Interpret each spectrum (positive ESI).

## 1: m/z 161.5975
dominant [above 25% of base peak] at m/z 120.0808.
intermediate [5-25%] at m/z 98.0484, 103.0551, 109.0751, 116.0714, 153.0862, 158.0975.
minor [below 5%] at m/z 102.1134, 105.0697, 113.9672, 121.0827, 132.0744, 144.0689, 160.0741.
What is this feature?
No formula scored well. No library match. Elutes at 42 s.

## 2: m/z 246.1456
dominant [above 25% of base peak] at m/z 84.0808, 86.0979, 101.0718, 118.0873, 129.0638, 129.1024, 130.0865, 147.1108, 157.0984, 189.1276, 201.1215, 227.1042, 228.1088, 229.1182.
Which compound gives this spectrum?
Low-mass fragments fit 130.0865 C6H12NO2+, 129.1024 C6H13N2O+, 84.0808 C5H10N+. No formula scored well. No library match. Elutes at 42 s.

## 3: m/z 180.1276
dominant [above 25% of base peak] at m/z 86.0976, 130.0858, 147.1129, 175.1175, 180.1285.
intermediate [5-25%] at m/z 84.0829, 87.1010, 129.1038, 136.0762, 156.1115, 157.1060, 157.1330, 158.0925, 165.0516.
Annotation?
Low-mass fragments fit 136.0762 C8H10NO+. No formula scored well. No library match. Elutes at 43 s.

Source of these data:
Source: Mus musculus
MS platform: maXis
Preparation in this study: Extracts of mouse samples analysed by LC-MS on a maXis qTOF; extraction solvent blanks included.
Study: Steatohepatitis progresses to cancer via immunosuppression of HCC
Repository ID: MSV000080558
